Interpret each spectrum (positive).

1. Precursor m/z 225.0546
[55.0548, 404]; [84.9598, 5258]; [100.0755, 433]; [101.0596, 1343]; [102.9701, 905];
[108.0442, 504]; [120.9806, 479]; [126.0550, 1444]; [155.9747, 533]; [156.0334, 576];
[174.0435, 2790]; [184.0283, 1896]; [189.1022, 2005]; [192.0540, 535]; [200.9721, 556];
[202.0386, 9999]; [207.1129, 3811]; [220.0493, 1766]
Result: Likely calcium adduct ion: CaC8H13N2O3+. (p = 0.78). tR 0.5 min.

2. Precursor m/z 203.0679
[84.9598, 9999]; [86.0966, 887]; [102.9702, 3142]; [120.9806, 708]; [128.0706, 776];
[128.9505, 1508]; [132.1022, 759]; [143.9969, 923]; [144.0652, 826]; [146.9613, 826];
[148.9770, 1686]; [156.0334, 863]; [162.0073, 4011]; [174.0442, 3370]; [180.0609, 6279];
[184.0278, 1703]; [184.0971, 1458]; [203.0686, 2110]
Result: Tentative composition C7H16KO4+. This ion alone may not settle the call. Much of the strong signal is not assigned to this ion. tR 0.5 min.

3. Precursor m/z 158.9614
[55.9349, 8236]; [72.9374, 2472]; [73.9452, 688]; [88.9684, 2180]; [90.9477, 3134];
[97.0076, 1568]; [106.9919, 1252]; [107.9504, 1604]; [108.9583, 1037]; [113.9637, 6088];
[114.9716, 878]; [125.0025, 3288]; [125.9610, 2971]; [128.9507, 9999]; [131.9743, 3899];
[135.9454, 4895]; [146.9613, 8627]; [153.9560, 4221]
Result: Reads as inorganic or metal-containing ion. (p = 0.80). tR 0.5 min.

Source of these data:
Organism: Homo sapiens
Acquired on: Q Exactive
Preparation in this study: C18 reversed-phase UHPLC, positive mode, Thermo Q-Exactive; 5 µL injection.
Time: waking
Method: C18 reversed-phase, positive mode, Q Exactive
Dataset: SEED - - part 1 Jan 2018
Repository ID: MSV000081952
